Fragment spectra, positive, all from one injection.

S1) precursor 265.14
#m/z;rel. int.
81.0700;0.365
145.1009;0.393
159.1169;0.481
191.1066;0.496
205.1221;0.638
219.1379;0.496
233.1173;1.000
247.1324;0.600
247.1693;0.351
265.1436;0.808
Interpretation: Small ions: 81.0700 C6H9+. RT = 512 s

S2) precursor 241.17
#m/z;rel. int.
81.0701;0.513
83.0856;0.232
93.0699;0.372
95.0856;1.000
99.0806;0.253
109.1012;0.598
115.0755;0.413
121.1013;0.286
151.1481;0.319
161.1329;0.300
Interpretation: Small ions: 161.1329 C12H17+, 151.1481 C11H19+, 121.1013 C9H13+, 109.1012 C8H13+, 95.0856 C7H11+, 93.0699 C7H9+, 83.0856 C6H11+, 81.0701 C6H9+. RT = 512 s

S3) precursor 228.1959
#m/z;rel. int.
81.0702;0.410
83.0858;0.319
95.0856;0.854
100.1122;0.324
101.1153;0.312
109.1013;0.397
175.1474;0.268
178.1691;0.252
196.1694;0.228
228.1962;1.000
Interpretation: Small ions: 109.1013 C8H13+, 100.1122 C6H14N+, 95.0856 C7H11+, 83.0858 C6H11+, 81.0702 C6H9+. RT = 514 s

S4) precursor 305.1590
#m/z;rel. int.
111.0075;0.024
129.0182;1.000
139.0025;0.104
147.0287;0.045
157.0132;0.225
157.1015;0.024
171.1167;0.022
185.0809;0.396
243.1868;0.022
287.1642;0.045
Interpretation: Small ions: 129.0182 C5H5O4+. RT = 515 s

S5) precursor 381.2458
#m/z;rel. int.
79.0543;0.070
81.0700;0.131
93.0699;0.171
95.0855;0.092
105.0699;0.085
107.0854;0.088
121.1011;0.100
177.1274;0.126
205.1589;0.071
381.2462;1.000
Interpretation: Small ions: 121.1011 C9H13+, 107.0854 C8H11+, 105.0699 C8H9+, 95.0855 C7H11+, 93.0699 C7H9+, 81.0700 C6H9+, 79.0543 C6H7+. RT = 515 s

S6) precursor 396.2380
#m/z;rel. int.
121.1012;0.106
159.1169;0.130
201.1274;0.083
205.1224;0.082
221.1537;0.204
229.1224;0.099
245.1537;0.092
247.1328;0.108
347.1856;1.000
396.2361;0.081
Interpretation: Small ions: 159.1169 C12H15+, 121.1012 C9H13+. RT = 517 s

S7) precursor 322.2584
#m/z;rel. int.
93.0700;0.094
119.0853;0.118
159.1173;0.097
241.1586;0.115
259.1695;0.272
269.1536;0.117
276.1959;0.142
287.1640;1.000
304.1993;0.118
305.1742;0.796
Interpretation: Small ions: 119.0853 C9H11+, 93.0700 C7H9+. RT = 521 s

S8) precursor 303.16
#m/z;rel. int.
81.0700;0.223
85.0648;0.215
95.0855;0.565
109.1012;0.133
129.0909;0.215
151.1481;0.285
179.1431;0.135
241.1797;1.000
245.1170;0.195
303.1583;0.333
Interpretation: Small ions: 151.1481 C11H19+, 129.0909 C7H13O2+, 109.1012 C8H13+, 95.0855 C7H11+, 85.0648 C5H9O+, 81.0700 C6H9+. RT = 526 s

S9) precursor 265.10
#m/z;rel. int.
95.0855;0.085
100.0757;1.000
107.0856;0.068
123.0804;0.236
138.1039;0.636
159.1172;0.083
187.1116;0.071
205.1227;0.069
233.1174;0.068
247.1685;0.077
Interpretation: Small ions: 159.1172 C12H15+, 123.0804 C8H11O+, 107.0856 C8H11+, 100.0757 C5H10NO+, 95.0855 C7H11+. RT = 528 s

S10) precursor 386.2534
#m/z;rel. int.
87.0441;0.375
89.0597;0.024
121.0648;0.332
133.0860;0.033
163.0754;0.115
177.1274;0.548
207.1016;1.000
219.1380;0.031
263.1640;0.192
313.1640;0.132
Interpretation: Small ions: 121.0648 C8H9O+, 87.0441 C4H7O2+. RT = 528 s

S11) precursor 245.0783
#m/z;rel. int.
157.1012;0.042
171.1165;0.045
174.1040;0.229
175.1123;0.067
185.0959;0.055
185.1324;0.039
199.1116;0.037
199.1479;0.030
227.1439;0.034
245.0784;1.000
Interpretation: Unassigned. RT = 536 s

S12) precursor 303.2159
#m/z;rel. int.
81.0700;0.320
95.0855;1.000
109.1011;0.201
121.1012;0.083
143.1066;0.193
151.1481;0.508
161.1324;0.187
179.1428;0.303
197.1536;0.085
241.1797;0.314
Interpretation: Small ions: 161.1324 C12H17+, 151.1481 C11H19+, 143.1066 C8H15O2+, 121.1012 C9H13+, 109.1011 C8H13+, 95.0855 C7H11+, 81.0700 C6H9+. RT = 537 s

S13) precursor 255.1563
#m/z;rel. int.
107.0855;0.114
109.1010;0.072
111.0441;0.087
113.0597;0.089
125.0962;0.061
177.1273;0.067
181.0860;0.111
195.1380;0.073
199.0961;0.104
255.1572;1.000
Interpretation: Unassigned. RT = 538 s

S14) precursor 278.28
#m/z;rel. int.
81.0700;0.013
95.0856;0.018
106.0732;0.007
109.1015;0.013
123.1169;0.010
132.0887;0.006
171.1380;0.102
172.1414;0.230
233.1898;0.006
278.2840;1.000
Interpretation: Unknown. RT = 541 s

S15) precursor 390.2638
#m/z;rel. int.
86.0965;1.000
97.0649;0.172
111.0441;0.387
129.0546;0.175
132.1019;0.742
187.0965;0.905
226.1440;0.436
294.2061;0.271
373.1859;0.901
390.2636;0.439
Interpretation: Small ions: 132.1019 C6H14NO2+, 129.0546 C6H9O3+, 111.0441 C6H7O2+, 97.0649 C6H9O+, 86.0965 C5H12N+. Commonly read as 86.0965 (leucine or isoleucine immonium), though other structures fit. RT = 544 s

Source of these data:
Source given for the study: environmental samples
Instrument: Q Exactive
Extract: solid-phase extraction (PPL)
Material: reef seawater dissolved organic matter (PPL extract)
Setting: coral reef, Moorea
Dataset: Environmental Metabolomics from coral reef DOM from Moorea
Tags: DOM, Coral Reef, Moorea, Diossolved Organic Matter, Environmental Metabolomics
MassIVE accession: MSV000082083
